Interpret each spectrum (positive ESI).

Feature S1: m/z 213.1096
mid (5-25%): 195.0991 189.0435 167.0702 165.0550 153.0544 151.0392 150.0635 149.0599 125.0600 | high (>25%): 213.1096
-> Ion formula probably C9H18NaO4+. This spectrum alone may not be enough to confirm it. Retention 54 s.

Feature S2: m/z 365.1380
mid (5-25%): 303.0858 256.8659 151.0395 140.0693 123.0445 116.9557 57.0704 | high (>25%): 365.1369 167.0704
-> Ion formula probably C20H22NaO5+. This scan alone may not settle the call. Retention 56 s.
Annotated peaks: 365.1369 precursor; 167.0704 C9H11O3+; 151.0395 C8H7O3+; 123.0445 C7H7O2+; 57.0704 C4H9+

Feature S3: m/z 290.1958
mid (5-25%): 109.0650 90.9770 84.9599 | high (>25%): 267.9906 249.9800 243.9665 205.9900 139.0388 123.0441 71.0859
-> Ion formula probably C14H28NO5+. Some main peaks are unassigned, so the spectrum may be mixed. Retention 50 s.

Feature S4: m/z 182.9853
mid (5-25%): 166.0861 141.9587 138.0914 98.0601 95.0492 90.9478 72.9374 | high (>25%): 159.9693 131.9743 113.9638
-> Likely inorganic or metal-containing ion. Retention 51 s.

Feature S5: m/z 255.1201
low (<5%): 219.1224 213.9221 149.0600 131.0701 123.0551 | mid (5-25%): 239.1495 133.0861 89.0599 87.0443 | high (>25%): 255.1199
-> Ion C11H20NaO5+, likely [M+Na]+ of C11H20O5; structure open. This scan alone may not settle the call. Retention 55 s.
Annotated peaks: 255.1199 precursor; 219.1224 C10H19O5+ (CHNa lost); 149.0600 C9H9O2+; 133.0861 C6H13O3+; 131.0701 C6H11O3+; 89.0599 C4H9O2+; 87.0443 C4H7O2+

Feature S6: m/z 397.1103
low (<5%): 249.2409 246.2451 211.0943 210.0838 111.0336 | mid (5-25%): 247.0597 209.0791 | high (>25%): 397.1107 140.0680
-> Ion formula probably C16H22NaO10+. This scan alone may not settle the call. Retention 52 s.

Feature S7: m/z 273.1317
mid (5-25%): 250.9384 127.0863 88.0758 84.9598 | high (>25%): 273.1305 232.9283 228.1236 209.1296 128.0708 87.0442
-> Ion formula probably C11H22NaO6+. This scan alone may not settle the call. Some main peaks are unassigned, so the spectrum may be mixed. Retention 56 s.

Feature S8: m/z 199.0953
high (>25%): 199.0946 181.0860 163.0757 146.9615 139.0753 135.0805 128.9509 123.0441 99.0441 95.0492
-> Mass differences fit H2O to 181.0860, C2H4O2 to 139.0753, CH2O2 + H2O to 135.0805. Retention 51 s.

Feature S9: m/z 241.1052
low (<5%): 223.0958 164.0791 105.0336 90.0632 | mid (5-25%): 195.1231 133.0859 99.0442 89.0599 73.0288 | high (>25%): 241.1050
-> Ion C10H18NaO5+, likely [M+Na]+ of C10H18O5; structure open. This scan alone may not settle the call. Retention 56 s.
Annotated peaks: 241.1050 precursor; 133.0859 C6H13O3+; 105.0336 C7H5O+; 99.0442 C5H7O2+; 89.0599 C4H9O2+; 73.0288 C3H5O2+

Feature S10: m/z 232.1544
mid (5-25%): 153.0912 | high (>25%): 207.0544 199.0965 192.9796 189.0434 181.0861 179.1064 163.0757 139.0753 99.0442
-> Ion C11H22NO4+, likely [M+NH4]+ of C11H18O4; structure open. Some main peaks are unassigned, so the spectrum may be mixed. Retention 53 s.

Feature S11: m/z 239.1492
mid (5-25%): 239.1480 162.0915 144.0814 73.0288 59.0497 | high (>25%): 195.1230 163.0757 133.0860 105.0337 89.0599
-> Likely pentaethylene glycol, OCCOCCOCCOCCOCCO or a close isomer (C10H22O6, [M+H]+). Class: Organooxygen compounds. Retention 54 s.
Chance of each structure for C10H22O6 [M+H]+: pentaethylene glycol, OCCOCCOCCOCCOCCO, p=0.45; none of these, p=0.55
Annotated peaks: 239.1480 precursor; 195.1230 C8H19O5+ (C2H4O lost); 133.0860 C6H13O3+; 105.0337 C7H5O+; 89.0599 C4H9O2+; 73.0288 C3H5O2+; 59.0497 C3H7O+

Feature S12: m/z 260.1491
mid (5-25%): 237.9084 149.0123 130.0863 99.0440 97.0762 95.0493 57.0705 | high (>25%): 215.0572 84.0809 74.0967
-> Ion formula probably C12H22NO5+. Retention 54 s.
Annotated peaks: 130.0863 C6H12NO2+; 99.0440 C5H7O2+; 95.0493 C6H7O+; 84.0809 C5H10N+; 74.0967 C4H12N+; 57.0705 C4H9+

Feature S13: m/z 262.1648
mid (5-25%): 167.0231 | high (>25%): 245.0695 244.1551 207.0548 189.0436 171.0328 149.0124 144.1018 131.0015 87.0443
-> Ion formula C12H24NO5+; adduct and structure open. This scan alone may not settle the call. Some main peaks are unassigned, so the spectrum may be mixed. Retention 53 s.

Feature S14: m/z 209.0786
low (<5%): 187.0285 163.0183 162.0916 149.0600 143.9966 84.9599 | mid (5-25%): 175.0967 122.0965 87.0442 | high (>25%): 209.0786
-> Ion formula probably C9H14NaO4+. Retention 51 s.

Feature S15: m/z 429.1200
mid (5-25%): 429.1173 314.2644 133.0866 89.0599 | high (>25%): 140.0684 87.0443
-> Low-mass fragments fit 133.0866 C6H13O3+, 89.0599 C4H9O2+, 87.0443 C4H7O2+. Retention 55 s.

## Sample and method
Organism or sample type: Homo sapiens
Acquired on: Q Exactive
Method: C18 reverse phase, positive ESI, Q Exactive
Material: feces
Extract: ethanol-water (9:1)
Time: day 4
